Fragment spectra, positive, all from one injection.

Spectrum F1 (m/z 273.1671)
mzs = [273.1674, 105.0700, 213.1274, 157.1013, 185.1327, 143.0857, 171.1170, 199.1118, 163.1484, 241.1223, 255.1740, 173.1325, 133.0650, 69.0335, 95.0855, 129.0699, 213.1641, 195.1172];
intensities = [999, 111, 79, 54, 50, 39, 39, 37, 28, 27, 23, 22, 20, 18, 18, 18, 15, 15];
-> Small ions: 173.1325 C13H17+, 171.1170 C13H15+, 163.1484 C12H19+, 157.1013 C12H13+, 143.0857 C11H11+, 129.0699 C10H9+, 105.0700 C8H9+, 95.0855 C7H11+, 69.0335 C4H5O+. No confident formula. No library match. Eluted at 1087 s.

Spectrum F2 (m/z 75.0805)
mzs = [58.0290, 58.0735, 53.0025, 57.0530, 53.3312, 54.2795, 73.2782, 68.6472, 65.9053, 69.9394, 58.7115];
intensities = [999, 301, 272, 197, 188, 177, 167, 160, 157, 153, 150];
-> Likely formula C4H10O ([M+H]+, ion C4H11O+). Eluted at 1079 s.

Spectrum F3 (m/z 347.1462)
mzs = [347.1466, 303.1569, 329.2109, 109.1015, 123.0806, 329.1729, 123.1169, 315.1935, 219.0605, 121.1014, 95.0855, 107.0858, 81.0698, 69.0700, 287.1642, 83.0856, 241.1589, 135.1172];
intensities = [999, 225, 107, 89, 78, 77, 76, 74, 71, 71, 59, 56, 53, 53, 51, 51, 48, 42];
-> Tentative composition C17H24NaO6+. Eluted at 1081 s.
Peaks:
347.1466: precursor
303.1569: C16H24NaO4+ (loss of CO2)
135.1172: C10H15+
123.1169: C9H15+
123.0806: C8H11O+
121.1014: C9H13+
109.1015: C8H13+
107.0858: C8H11+
95.0855: C7H11+
83.0856: C6H11+
81.0698: C6H9+
69.0700: C5H9+

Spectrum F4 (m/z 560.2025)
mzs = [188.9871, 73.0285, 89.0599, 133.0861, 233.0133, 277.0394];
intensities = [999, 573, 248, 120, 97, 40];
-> Small ions: 133.0861 C6H13O3+, 89.0599 C4H9O2+, 73.0285 C3H5O2+. Possible markers: 89.0599 (polyethylene glycol unit). Ranked ion formulas (unconfirmed): C21H40NO12P2+ (score 0.36, explains 100%). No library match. Eluted at 1083 s.

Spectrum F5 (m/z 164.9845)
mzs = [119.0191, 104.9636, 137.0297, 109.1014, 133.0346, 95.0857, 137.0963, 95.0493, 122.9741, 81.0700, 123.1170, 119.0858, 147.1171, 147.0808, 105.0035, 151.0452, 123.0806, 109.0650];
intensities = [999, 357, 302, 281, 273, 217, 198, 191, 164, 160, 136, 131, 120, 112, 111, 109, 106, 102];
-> Losses from the precursor: C2H2O to 122.9741, C2H4O2 to 104.9636. No confident formula. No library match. Eluted at 1086 s.

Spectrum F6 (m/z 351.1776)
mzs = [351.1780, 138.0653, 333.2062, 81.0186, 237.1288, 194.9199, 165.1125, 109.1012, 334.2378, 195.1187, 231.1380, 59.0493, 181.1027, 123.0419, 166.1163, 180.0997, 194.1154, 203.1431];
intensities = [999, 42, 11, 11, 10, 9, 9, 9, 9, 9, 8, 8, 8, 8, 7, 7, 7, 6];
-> Small ions: 109.1012 C8H13+, 59.0493 C3H7O+. No confident formula. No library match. Eluted at 1091 s.

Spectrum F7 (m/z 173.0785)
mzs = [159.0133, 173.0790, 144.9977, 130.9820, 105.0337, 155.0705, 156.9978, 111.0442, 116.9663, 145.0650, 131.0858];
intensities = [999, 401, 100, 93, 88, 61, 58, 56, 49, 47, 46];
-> Tentative composition C6H14NaO4+. This ion alone may not settle the call. Much of the strong signal is not assigned to this ion. Eluted at 1078 s.

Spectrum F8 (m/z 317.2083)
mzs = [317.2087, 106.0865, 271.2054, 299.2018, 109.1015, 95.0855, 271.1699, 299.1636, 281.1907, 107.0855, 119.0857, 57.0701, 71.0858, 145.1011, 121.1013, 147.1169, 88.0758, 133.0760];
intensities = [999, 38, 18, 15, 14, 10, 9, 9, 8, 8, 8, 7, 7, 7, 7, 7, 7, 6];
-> Small ions: 147.1169 C11H15+, 121.1013 C9H13+, 119.0857 C9H11+, 109.1015 C8H13+, 107.0855 C8H11+, 106.0865 C4H12NO2+, 95.0855 C7H11+, 88.0758 C4H10NO+, 71.0858 C5H11+, 57.0701 C4H9+. No confident formula. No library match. Eluted at 1082 s.

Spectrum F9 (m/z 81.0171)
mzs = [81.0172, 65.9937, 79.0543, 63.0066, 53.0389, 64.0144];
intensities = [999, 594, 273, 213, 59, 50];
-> Losses from the precursor: H2O to 63.0066. No confident formula. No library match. Eluted at 1079 s.

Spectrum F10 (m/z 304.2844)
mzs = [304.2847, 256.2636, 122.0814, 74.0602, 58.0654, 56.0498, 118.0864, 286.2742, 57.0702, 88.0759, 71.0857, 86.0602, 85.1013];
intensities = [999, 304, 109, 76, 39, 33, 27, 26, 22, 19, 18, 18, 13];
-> Tentatively N,N-bis(2-hydroxyethyl)tridecan-1-amine oxide, CCCCCCCCCCCCC[N+]([O-])(CCO)CCO or a related isomer (C17H37NO3, [M+H]+). Eluted at 1076 s.
Ranked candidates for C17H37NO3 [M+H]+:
N,N-bis(2-hydroxyethyl)tridecan-1-amine oxide, CCCCCCCCCCCCC[N+]([O-])(CCO)CCO: 56%
none of these: 44%
Peaks:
304.2847: precursor
286.2742: C17H36NO2+ (loss of H2O)
256.2636: C16H34NO+ (loss of CH4O2)
122.0814: C4H12NO3+
118.0864: C5H12NO2+
88.0759: C4H10NO+
86.0602: C4H8NO+
85.1013: C6H13+
74.0602: C3H8NO+
71.0857: C5H11+
58.0654: C3H8N+
57.0702: C4H9+
56.0498: C3H6N+

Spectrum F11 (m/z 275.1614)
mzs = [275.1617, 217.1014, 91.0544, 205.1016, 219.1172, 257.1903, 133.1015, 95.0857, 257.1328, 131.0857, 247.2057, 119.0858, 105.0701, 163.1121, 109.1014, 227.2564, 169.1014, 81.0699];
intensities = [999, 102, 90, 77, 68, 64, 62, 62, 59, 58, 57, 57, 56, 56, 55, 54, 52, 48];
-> Tentative composition C15H24NaO3+. This ion alone may not settle the call. Eluted at 1077 s.
Peaks:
275.1617: precursor
169.1014: C13H13+
163.1121: C11H15O+
133.1015: C10H13+
131.0857: C10H11+
119.0858: C9H11+
109.1014: C8H13+
105.0701: C8H9+
95.0857: C7H11+
91.0544: C7H7+
81.0699: C6H9+

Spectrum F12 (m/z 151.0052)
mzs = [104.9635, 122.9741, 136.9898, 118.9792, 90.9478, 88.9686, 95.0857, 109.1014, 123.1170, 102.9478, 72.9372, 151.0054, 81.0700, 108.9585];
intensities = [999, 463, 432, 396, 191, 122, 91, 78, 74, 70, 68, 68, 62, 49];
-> Likely inorganic or metal-containing ion. Eluted at 1082 s.

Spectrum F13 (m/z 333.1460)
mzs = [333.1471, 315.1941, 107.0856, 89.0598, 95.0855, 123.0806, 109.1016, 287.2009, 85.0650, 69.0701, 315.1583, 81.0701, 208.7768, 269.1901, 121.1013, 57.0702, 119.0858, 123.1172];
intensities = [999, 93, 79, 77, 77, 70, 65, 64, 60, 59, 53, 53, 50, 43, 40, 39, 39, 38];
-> Tentative composition C17H26KO4+. Eluted at 1081 s.
Peaks:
333.1471: precursor
123.1172: C9H15+
123.0806: C8H11O+
121.1013: C9H13+
119.0858: C9H11+
109.1016: C8H13+
107.0856: C8H11+
95.0855: C7H11+
85.0650: C5H9O+
81.0701: C6H9+
69.0701: C5H9+
57.0702: C4H9+

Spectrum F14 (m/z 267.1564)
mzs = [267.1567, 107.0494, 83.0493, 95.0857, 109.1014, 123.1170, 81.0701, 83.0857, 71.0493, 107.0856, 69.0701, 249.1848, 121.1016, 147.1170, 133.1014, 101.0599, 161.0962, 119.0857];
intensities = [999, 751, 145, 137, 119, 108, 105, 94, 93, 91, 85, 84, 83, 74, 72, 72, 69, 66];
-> Tentative composition C13H24NaO4+. This ion alone may not settle the call. Eluted at 1085 s.
Peaks:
267.1567: precursor
161.0962: C11H13O+
147.1170: C11H15+
133.1014: C10H13+
123.1170: C9H15+
121.1016: C9H13+
119.0857: C9H11+
109.1014: C8H13+
107.0856: C8H11+
107.0494: C7H7O+
101.0599: C5H9O2+
95.0857: C7H11+
83.0857: C6H11+
83.0493: C5H7O+
81.0701: C6H9+
71.0493: C4H7O+
69.0701: C5H9+

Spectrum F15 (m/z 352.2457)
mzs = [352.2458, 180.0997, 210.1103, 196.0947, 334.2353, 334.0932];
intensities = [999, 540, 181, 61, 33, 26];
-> Tentative composition C18H35NNaO4+. This ion alone may not settle the call. Eluted at 1090 s.
Peaks:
352.2458: precursor
334.2353: C18H33NNaO3+ (loss of H2O)
210.1103: C9H17NNaO3+
196.0947: C8H15NNaO3+
180.0997: C8H15NNaO2+

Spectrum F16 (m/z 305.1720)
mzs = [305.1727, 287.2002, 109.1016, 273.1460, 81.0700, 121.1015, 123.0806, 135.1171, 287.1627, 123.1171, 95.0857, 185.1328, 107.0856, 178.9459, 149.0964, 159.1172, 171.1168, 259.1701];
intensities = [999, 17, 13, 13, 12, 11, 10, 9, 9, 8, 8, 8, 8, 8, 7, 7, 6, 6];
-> Tentative composition C16H26NaO4+. Eluted at 1089 s.
Peaks:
305.1727: precursor
287.1627: C16H24NaO3+ (loss of H2O)
273.1460: C15H22NaO3+ (loss of CH4O)
185.1328: C14H17+
171.1168: C13H15+
159.1172: C12H15+
149.0964: C10H13O+
135.1171: C10H15+
123.1171: C9H15+
123.0806: C8H11O+
121.1015: C9H13+
109.1016: C8H13+
107.0856: C8H11+
95.0857: C7H11+
81.0700: C6H9+

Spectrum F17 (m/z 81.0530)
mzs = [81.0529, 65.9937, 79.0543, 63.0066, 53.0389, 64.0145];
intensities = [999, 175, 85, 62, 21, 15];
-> Tentative composition C5H6N+. What was isolated is the M+1 isotope of that ion. Eluted at 1087 s.

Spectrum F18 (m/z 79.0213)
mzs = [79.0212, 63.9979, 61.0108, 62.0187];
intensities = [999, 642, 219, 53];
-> Dimethyl sulfoxide, C[S+](C)[O-]; C2H6OS, [M+H]+. No standard was run. Eluted at 1086 s.
Ranked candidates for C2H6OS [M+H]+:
Dimethyl sulfoxide, C[S+](C)[O-]: 90%
none of these: 10%
Peaks:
79.0212: precursor
61.0108: C2H5S+ (loss of H2O)

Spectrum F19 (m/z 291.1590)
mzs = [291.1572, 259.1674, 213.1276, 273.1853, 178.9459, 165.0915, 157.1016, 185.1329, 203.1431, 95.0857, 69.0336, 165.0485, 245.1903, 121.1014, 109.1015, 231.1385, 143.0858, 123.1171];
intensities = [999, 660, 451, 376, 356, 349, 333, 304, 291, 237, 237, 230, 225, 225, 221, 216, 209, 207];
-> Tentative composition C17H23O4+. Eluted at 1084 s.
Peaks:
291.1572: precursor
231.1385: C15H19O2+ (loss of C2H4O2)
213.1276: C15H17O+ (loss of C2H6O3)
203.1431: C14H19O+ (loss of C3H4O3)
185.1329: C14H17+
165.0915: C10H13O2+
157.1016: C12H13+
143.0858: C11H11+
123.1171: C9H15+
121.1014: C9H13+
109.1015: C8H13+
95.0857: C7H11+
69.0336: C4H5O+

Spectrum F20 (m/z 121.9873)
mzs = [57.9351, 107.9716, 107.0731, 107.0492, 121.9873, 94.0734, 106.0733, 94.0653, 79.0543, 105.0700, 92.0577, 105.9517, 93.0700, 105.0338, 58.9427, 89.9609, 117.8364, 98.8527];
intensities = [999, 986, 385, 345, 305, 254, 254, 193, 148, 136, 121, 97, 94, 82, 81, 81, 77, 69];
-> Likely inorganic or metal-containing ion. This scan alone may not settle the call. Eluted at 1081 s.

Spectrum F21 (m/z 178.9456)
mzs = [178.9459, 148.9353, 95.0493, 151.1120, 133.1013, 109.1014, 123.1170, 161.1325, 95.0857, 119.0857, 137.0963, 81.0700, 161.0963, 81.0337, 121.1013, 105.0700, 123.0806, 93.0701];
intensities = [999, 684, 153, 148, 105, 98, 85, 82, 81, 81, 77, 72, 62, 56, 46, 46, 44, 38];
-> Losses from the precursor: CH2O to 148.9353. No confident formula. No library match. Eluted at 1088 s.

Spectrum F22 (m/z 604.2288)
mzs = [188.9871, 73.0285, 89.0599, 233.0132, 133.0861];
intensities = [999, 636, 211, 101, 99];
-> Small ions: 133.0861 C6H13O3+, 89.0599 C4H9O2+, 73.0285 C3H5O2+. Possible markers: 89.0599 (polyethylene glycol unit). Ranked ion formulas (unconfirmed): C25H44KNO11P+ (score 0.39, explains 100%). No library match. Eluted at 1085 s.

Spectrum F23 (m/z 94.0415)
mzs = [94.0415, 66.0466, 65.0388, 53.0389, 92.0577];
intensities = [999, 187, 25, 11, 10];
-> Losses from the precursor: CO to 66.0466. Small ions: 65.0388 C5H5+, 53.0389 C4H5+. No confident formula. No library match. Eluted at 1078 s.

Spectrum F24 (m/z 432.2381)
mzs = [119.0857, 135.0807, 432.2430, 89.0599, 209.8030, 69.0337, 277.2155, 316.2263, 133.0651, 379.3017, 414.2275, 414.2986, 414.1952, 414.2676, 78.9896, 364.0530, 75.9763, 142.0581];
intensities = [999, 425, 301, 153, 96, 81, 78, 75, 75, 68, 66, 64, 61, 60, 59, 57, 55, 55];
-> Tentative composition C24H34NO6+. Eluted at 1085 s.
Peaks:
432.2430: precursor
414.2275: C24H32NO5+ (loss of H2O)
316.2263: C20H30NO2+
277.2155: C18H29O2+
135.0807: C9H11O+
133.0651: C9H9O+
119.0857: C9H11+
69.0337: C4H5O+

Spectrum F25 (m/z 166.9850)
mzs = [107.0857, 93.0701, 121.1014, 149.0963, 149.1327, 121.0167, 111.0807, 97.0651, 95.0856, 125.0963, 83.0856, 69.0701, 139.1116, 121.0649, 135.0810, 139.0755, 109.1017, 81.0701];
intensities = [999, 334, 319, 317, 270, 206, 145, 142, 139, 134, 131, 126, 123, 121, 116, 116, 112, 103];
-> Likely inorganic or metal-containing ion. This scan alone may not settle the call. Eluted at 1076 s.

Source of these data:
Instrument: Q Exactive HF
Extract: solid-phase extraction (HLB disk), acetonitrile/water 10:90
Method: LC-HRMS Q Exactive HF, positive mode
Setting: river, Luxembourg monitoring
Material: river surface water
Data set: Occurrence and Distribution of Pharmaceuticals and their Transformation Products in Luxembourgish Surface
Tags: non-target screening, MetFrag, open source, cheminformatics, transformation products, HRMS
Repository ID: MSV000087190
